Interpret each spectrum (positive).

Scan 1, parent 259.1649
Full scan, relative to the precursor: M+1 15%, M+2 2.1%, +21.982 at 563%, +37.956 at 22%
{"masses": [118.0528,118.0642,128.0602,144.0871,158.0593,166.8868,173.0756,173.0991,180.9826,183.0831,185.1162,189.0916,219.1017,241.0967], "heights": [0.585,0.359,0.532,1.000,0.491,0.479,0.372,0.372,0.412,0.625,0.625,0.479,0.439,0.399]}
Tentative composition C12H23N2O4+. A better scan would help confirm this. Much of the strong signal is not assigned to this ion. Elutes at 3.6 min. Collision energy 15.

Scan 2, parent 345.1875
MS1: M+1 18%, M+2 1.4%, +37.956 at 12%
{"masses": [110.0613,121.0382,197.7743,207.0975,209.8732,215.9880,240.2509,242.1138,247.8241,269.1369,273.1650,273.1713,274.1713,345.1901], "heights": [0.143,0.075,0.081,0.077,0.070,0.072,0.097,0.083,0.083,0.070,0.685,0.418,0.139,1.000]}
The ion is C15H30NaO7+. A better scan would help confirm this. Elutes at 5.6 min. Collision energy 15.

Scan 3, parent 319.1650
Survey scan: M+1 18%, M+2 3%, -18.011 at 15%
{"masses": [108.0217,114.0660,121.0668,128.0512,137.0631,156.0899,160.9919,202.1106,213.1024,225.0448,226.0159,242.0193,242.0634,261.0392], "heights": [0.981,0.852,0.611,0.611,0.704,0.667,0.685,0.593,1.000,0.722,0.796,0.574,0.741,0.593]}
Tentative composition C17H23N2O4+. A better scan would help confirm this. Much of the strong signal is not assigned to this ion. Elutes at 3.8 min. Collision energy 15.

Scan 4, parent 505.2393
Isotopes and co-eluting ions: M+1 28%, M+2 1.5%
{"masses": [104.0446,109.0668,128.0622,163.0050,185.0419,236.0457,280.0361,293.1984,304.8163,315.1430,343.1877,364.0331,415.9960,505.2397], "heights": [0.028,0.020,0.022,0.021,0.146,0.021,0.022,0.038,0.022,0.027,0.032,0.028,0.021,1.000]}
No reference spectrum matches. Formula: undetermined. Mass differences fit C6H10O5 to 343.1877. Elutes at 2.8 min. Collision energy 15.

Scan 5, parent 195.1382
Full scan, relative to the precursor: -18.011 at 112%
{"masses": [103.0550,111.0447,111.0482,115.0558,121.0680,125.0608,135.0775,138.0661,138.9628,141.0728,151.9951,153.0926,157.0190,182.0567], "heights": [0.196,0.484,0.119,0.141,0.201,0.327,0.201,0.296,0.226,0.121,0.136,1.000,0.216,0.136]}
The ion is C12H19O2+. Much of the strong signal is not assigned to this ion. Elutes at 3.5 min. Collision energy 15.

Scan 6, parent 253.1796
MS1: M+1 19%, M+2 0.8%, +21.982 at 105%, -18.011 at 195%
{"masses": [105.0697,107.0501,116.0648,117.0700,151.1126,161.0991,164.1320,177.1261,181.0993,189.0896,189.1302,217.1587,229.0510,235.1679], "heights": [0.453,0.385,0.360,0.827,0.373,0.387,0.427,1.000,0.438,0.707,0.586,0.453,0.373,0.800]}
The ion is C15H25O3+. Much of the strong signal is not assigned to this ion. Elutes at 3.6 min. Collision energy 15.

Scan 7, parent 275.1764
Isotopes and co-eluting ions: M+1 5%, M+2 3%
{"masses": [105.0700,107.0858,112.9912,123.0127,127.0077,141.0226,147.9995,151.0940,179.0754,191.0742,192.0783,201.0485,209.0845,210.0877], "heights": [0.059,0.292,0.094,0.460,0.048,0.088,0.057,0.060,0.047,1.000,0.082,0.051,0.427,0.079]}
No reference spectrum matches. Formula: undetermined. Small ions: 107.0858 C8H11+, 105.0700 C8H9+. Elutes at 5.9 min. Collision energy 15.

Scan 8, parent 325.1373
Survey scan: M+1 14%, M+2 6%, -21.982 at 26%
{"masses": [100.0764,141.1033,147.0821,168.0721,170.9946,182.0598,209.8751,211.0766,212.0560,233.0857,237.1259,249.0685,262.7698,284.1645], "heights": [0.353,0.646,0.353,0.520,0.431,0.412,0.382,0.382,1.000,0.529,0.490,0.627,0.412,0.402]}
Tentative composition C13H22N2NaO6+. This ion alone may not settle the call. Elutes at 2.9 min. Collision energy 15.

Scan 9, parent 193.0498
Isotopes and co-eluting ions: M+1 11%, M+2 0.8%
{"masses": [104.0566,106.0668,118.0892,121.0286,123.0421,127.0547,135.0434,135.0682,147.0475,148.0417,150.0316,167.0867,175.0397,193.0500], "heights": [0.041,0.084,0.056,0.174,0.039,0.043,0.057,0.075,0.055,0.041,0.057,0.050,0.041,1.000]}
The ion is C10H9O4+. Elutes at 2.7 min. Collision energy 15.

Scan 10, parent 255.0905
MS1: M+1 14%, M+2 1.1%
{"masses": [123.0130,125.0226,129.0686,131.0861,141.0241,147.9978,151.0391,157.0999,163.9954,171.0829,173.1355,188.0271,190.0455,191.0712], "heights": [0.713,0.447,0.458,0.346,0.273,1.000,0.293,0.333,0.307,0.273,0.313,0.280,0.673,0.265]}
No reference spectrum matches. Formula: undetermined. Small ions: 131.0861 C10H11+. Elutes at 5.9 min. Collision energy 15.

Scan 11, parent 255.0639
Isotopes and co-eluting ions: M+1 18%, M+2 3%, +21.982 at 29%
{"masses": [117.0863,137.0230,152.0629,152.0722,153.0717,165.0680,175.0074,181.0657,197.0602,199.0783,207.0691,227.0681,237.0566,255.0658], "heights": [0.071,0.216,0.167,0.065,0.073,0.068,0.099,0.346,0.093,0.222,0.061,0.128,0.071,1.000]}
The ion is C15H11O4+. Elutes at 5.5 min. Collision energy 15.

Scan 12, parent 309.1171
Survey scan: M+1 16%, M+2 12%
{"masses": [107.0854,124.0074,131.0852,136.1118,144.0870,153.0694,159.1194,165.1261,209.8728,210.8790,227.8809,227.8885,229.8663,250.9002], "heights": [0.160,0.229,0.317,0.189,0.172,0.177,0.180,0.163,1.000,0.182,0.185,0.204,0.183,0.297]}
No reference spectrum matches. Formula: undetermined. Small ions: 107.0854 C8H11+. Elutes at 4.4 min. Collision energy 15.

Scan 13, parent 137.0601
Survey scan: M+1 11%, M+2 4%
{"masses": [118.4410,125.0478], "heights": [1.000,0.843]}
Tentative composition C8H9O2+. Possibly formed in the source. Much of the strong signal is not assigned to this ion. Elutes at 3.9 min. Collision energy 15.

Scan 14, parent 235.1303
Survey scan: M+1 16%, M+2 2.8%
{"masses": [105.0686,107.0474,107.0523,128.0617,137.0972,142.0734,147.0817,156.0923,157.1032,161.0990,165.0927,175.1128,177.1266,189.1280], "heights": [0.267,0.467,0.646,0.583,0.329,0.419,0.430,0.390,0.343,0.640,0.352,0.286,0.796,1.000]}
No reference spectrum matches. Formula: undetermined. Small ions: 137.0972 C9H13O+. Elutes at 3.4 min. Collision energy 15.

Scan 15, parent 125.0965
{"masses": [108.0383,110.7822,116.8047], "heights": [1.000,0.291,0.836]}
Tentative composition C8H13O+. Possibly formed in the source. Much of the strong signal is not assigned to this ion. The spectrum may be mixed. Elutes at 4.3 min. Collision energy 15.

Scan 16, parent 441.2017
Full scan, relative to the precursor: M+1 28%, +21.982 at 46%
{"masses": [100.0754,145.0680,147.0452,153.0546,165.0553,203.1061,205.0497,205.0866,207.1018,223.0936,223.0988,304.8212,441.1981,441.2057], "heights": [0.292,0.169,0.251,0.232,1.000,0.314,0.747,0.178,0.622,0.187,0.191,0.140,0.386,0.404], "ion": ["C5H10NO+","","C9H7O2+","C8H9O3+","C9H9O3+","C13H15O2+","C11H9O4+","C12H13O3+","C12H15O3+","C7H15N2O6+","","","C24H29N2O6+ (precursor)","C24H29N2O6+ (precursor)"]}
Tentative composition C24H29N2O6+. Elutes at 3.9 min. Collision energy 15.

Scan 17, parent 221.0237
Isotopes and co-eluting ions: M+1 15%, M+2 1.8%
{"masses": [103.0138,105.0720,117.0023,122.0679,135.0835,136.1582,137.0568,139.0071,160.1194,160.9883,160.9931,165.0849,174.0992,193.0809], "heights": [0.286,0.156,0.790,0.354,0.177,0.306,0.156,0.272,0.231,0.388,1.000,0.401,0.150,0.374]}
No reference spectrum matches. Formula: undetermined. Elutes at 4.0 min. Collision energy 15.

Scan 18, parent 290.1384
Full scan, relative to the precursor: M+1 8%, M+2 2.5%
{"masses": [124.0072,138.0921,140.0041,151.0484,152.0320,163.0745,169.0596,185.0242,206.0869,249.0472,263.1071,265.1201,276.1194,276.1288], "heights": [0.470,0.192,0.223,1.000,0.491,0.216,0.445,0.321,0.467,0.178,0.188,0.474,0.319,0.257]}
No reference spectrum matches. Formula: undetermined. Elutes at 4.4 min. Collision energy 15.

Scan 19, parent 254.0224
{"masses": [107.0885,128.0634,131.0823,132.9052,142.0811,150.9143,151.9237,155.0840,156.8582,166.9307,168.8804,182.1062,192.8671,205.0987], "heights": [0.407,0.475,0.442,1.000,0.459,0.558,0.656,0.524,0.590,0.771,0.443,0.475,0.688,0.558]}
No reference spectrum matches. Formula: undetermined. Elutes at 5.4 min. Collision energy 15.

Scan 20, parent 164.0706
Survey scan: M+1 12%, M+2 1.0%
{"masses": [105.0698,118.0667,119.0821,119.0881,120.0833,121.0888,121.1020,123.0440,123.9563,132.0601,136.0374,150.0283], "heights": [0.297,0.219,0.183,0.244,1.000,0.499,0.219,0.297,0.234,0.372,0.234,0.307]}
The ion is C9H10NO2+. A better scan would help confirm this. Much of the strong signal is not assigned to this ion. Elutes at 2.9 min. Collision energy 15.

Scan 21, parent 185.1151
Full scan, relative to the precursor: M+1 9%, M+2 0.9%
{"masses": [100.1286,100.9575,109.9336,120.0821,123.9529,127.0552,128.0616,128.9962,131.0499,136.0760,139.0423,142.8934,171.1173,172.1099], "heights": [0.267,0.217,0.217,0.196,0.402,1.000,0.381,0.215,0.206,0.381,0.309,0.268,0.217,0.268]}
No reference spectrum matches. Formula: undetermined. Elutes at 3.9 min. Collision energy 15.

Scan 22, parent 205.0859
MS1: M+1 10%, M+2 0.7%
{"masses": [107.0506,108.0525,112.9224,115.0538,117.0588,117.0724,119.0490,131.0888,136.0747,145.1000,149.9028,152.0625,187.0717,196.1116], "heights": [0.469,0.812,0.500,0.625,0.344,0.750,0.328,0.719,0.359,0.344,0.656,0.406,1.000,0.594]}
Tentative composition C12H13O3+. Much of the strong signal is not assigned to this ion. Elutes at 3.6 min. Collision energy 15.

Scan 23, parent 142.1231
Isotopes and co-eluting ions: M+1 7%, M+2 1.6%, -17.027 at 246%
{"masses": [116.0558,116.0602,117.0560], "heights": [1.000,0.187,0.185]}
Tentative composition C8H16NO+. Much of the strong signal is not assigned to this ion. Elutes at 4.4 min. Collision energy 15.

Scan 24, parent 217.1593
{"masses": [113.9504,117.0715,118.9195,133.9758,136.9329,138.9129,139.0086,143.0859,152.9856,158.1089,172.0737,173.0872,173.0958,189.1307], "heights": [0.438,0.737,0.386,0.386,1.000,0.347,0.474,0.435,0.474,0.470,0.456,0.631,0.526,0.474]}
Tentative composition C15H21O+. This ion alone may not settle the call. Much of the strong signal is not assigned to this ion. The spectrum may be mixed. Elutes at 4.1 min. Collision energy 15.

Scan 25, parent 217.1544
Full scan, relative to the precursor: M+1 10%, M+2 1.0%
{"masses": [114.1277,116.0711,130.0859,130.1224,144.0783,148.0626,158.0815,160.0582,160.0623,174.0905,175.1191,175.1443,199.1433,217.1538], "heights": [0.245,0.341,0.842,0.248,0.216,0.242,0.376,0.140,0.488,0.290,0.183,0.435,0.133,1.000], "ion": ["C7H16N+","C5H10NO2+","C6H12NO2+","C7H16NO+","","","C7H12NO3+","","","","","C8H19N2O2+","C10H19N2O2+","C10H21N2O3+ (precursor)"]}
Likely formula C10H20N2O3 ([M+H]+, ion C10H21N2O3+). A better scan would help confirm this. Elutes at 0.8 min. Collision energy 15.
Chance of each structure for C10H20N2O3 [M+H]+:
0.17 CC(=O)NC(CCCNC(C)C)C(=O)O (in silico)
0.83 none of these

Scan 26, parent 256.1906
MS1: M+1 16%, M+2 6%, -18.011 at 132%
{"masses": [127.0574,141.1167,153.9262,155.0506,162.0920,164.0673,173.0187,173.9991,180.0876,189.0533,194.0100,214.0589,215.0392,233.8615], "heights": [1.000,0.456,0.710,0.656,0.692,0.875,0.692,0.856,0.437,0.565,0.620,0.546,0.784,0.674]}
Tentative composition C14H26NO3+. This ion alone may not settle the call. Much of the strong signal is not assigned to this ion. Elutes at 3.7 min. Collision energy 15.

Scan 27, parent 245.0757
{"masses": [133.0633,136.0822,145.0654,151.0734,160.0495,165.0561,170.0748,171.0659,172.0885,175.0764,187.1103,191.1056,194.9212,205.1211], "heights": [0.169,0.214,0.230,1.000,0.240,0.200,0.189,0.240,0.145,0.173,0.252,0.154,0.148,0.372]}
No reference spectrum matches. Formula: undetermined. The spectrum may be mixed. Elutes at 5.4 min. Collision energy 15.

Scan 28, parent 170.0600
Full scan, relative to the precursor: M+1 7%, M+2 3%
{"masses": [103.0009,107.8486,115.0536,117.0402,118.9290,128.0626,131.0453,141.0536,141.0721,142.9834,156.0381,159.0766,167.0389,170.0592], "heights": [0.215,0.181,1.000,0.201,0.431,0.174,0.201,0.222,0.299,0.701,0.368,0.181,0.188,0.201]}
The ion is C11H8NO+. A better scan would help confirm this. Much of the strong signal is not assigned to this ion. Elutes at 5.5 min. Collision energy 15.

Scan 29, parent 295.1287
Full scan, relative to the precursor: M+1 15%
{"masses": [103.0546,120.0811,128.0618,129.0561,146.0562,148.9925,166.0492,167.0875,189.1016,192.0666,192.0877,201.0527,209.9553,235.9724], "heights": [0.680,1.000,0.400,0.597,0.328,0.732,0.349,0.465,0.628,0.599,0.384,0.494,0.814,0.320], "ion": ["C8H7+","C8H10N+","","C6H9O3+","","","C8H8NO3+","","C11H13N2O+","C10H10NO3+","C7H14NO5+","","",""]}
Tentative composition C14H19N2O5+. Elutes at 2.1 min. Collision energy 15.

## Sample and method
Acquired on: Waters SYNAPT G2-S
